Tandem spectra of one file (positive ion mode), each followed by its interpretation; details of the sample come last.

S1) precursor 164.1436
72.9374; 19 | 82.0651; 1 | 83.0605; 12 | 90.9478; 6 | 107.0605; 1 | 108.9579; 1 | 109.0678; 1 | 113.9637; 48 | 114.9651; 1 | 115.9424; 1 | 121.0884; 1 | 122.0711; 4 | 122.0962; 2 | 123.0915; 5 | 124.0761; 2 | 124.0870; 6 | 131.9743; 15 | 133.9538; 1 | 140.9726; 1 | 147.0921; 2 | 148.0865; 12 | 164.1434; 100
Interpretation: Likely inorganic or metal-containing ion. A better scan would help confirm this. Elutes at 8.6 min.

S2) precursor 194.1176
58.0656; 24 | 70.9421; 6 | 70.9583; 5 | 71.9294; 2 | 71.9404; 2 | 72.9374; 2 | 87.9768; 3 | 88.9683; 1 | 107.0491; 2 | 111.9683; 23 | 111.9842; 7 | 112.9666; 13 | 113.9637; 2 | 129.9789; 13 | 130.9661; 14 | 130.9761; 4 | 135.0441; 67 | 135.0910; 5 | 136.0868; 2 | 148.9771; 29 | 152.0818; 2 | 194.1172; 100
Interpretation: Likely formula C11H16NO2 ([M]+, ion C11H16NO2+). Elutes at 8.7 min.

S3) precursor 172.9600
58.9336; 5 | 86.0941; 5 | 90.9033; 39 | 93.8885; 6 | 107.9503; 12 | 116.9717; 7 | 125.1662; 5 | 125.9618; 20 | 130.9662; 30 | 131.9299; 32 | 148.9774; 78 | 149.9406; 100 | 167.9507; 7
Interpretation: Likely inorganic or metal-containing ion. Elutes at 8.6 min.

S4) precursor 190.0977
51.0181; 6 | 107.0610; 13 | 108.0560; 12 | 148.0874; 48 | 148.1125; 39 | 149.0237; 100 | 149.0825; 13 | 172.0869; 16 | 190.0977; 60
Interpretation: Best ion formula, uncertain: C10H12N3O+. Elutes at 8.7 min.

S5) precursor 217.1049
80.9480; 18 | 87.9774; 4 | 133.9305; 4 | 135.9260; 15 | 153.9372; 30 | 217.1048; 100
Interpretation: Likely inorganic or metal-containing ion. A better scan would help confirm this. Elutes at 8.5 min.

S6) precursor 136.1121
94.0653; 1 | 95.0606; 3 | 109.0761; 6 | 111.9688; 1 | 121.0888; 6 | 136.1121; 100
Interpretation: Composition C9H14N+; not identified further. Elutes at 8.5 min.

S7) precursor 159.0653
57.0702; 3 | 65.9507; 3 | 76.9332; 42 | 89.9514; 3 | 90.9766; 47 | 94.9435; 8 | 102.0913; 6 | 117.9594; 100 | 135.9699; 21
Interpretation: Likely inorganic or metal-containing ion. Elutes at 8.4 min.

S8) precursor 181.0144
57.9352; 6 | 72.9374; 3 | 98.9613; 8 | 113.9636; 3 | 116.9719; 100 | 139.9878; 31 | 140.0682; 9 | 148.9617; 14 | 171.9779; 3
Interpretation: Likely inorganic or metal-containing ion. Elutes at 8.4 min.

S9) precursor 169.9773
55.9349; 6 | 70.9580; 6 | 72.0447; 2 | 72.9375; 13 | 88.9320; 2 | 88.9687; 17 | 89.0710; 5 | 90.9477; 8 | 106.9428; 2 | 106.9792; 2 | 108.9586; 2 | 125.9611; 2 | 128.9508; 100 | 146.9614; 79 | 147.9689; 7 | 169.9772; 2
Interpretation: Likely inorganic or metal-containing ion. Elutes at 8.5 min.

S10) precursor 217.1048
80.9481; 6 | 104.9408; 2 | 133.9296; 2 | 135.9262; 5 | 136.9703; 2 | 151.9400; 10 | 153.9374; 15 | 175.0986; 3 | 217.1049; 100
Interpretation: Likely inorganic or metal-containing ion. Elutes at 8.7 min.

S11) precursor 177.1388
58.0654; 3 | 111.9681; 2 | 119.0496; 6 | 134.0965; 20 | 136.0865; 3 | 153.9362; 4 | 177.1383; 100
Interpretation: Likely formula C11H16N2 ([M+H]+, ion C11H17N2+). Elutes at 8.6 min.
Chance of each structure for C11H16N2 [M+H]+: 1-(3-Methylphenyl)piperazine, Cc1cccc(N2CCNCC2)c1: 20%; 1-(4-methylphenyl)piperazine, Cc1ccc(N2CCNCC2)cc1: 5%; Ortho-Methylphenylpiperazine, Cc1ccccc1N1CCNCC1: 3%; 1-methyl-3-phenylpiperazine, CN1CCNC(c2ccccc2)C1: 3%; not listed: 69%
Peak assignments: 58.0654: C3H8N+ (C8H9N lost); 134.0965: C9H12N+ (C2H5N lost); 177.1383: C11H17N2+ precursor

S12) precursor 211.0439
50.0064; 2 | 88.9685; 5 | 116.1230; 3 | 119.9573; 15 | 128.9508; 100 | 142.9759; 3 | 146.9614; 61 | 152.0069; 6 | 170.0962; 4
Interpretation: Likely inorganic or metal-containing ion. Elutes at 8.6 min.

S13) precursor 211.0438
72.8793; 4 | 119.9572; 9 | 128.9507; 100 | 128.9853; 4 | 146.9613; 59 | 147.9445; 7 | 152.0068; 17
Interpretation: Likely inorganic or metal-containing ion. Elutes at 8.4 min.

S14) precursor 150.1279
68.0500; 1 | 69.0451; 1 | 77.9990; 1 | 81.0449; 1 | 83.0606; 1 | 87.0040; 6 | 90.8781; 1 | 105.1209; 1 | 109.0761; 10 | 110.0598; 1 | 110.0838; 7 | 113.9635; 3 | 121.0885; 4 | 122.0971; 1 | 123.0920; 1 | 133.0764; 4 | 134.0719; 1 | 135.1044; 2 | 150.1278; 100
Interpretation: Composition C10H16N+; not identified further. A better scan would help confirm this. Elutes at 8.6 min.

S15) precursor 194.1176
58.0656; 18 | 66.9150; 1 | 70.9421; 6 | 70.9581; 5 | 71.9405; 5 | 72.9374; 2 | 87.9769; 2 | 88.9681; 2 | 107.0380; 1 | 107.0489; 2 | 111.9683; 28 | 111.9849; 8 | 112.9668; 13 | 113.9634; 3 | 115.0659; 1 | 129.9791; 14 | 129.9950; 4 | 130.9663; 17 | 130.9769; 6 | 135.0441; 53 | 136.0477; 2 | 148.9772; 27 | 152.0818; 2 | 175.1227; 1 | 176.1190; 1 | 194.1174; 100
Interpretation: Likely formula C11H16NO2 ([M]+, ion C11H16NO2+). Elutes at 8.5 min.

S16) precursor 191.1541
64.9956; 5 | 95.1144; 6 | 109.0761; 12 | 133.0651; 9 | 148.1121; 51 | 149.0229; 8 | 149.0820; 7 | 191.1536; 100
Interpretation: Likely formula C12H18N2 ([M+H]+, ion C12H19N2+). Elutes at 8.5 min.
Peak assignments: 109.0761: C6H9N2+ (C6H10 lost); 148.1121: C10H14N+ (C2H5N lost); 191.1536: C12H19N2+ precursor

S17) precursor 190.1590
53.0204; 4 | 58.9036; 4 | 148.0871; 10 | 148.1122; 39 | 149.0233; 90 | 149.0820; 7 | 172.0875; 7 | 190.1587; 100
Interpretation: Composition C13H20N+; not identified further. A better scan would help confirm this. Elutes at 8.6 min.

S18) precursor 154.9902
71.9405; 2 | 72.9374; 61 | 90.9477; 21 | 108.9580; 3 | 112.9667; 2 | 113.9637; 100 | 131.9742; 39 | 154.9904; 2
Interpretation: Likely inorganic or metal-containing ion. Elutes at 8.4 min.

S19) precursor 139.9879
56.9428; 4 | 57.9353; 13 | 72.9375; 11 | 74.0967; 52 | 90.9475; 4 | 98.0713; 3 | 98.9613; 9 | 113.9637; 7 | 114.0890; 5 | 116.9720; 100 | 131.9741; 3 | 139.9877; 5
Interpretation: Likely inorganic or metal-containing ion. A better scan would help confirm this. Elutes at 8.7 min.

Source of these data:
Sample origin: Rattus norvegicus
Instrument: Q Exactive
Extract: 50% MeOH
Method: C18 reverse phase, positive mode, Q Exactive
Material: cecum
Setting: site MI
Project: CMI - SEED - Cecum Metabolomics
MassIVE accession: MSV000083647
